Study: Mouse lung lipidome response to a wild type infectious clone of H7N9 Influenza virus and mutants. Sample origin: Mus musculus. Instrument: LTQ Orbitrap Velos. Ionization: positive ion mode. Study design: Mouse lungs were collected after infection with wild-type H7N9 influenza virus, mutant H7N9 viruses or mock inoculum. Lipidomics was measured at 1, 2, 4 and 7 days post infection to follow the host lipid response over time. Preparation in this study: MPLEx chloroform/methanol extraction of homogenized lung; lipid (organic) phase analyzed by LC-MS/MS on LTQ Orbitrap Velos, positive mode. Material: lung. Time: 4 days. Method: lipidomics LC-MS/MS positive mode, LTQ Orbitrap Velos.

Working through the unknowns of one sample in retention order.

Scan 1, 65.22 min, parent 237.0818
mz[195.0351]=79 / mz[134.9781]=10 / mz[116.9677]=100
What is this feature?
Likely calcium adduct ion: CaC8H21O3S+. Confidence 0.93.

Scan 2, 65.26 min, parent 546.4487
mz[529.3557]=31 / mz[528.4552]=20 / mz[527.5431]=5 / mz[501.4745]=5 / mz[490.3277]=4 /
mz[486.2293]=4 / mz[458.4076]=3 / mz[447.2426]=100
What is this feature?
Ion formula probably C34H60NO4+. A better scan would help confirm this. Some main peaks are unassigned, so the spectrum may be mixed.

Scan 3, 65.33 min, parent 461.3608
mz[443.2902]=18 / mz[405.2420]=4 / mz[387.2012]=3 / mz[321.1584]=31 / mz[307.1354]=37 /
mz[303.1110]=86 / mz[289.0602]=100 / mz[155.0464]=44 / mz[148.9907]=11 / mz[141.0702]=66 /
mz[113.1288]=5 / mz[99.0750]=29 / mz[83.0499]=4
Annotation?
Ion formula probably C29H49O4+. A better scan would help confirm this. Some main peaks are unassigned, so the spectrum may be mixed.

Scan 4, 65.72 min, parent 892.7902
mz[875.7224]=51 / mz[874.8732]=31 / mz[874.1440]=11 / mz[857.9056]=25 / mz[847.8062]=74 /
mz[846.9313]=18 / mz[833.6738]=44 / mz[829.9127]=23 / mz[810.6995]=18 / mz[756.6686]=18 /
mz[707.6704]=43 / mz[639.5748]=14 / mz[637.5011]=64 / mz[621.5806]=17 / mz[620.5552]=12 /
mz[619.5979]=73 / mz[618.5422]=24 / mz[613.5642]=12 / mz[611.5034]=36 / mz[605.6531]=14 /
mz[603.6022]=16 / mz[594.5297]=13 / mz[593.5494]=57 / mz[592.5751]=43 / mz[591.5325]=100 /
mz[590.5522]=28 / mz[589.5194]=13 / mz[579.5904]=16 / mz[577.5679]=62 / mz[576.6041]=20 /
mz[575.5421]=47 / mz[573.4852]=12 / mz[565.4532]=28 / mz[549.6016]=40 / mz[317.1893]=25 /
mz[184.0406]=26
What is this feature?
Ion formula probably C55H106NO7+. Another ion of the same compound would help confirm this.

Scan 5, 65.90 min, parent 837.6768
mz[778.6054]=39 <C44H86NNaO6P+ (C3H9N lost)> / mz[654.6134]=100 / mz[146.9812]=13 <C2H5NaO4P+>
Which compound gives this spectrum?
Likely the lipid SM 42:1;O2 (C47H95N2O6P, [M+Na]+). Confidence 0.83.

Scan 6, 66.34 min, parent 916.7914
mz[899.7847]=45 / mz[899.1145]=5 / mz[881.6982]=5 / mz[621.5256]=6 / mz[619.5309]=39 /
mz[618.2203]=5 / mz[617.5464]=100 <C40H73O4+> / mz[615.5822]=4 / mz[603.5747]=18 / mz[601.5624]=28 /
mz[597.5476]=20 <C40H71NO2+•> / mz[595.5427]=5 <C41H71O2+>
What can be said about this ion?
Ion formula probably C57H106NO7+. Confidence 0.59.

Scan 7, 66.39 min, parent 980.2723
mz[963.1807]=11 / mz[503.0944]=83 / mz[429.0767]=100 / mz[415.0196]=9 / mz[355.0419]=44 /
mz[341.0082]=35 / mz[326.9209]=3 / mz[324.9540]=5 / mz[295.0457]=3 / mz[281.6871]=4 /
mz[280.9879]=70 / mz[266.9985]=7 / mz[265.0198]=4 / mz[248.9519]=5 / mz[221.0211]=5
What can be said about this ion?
Reads as siloxane background ion. A better scan would help confirm this. Confidence 0.93.

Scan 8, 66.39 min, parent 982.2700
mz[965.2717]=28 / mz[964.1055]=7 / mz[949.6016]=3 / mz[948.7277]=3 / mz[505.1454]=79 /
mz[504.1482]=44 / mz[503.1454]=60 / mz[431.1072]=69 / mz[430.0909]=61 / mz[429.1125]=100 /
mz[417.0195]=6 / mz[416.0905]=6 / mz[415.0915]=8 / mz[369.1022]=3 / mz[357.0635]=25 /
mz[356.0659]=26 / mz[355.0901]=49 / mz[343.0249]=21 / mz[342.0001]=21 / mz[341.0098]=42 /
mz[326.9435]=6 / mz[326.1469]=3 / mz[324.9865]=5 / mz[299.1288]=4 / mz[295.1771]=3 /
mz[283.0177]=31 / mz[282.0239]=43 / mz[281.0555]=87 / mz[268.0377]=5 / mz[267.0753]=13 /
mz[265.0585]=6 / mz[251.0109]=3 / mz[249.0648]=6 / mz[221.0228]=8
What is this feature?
Reads as siloxane background ion. A better scan would help confirm this. Confidence 0.93.
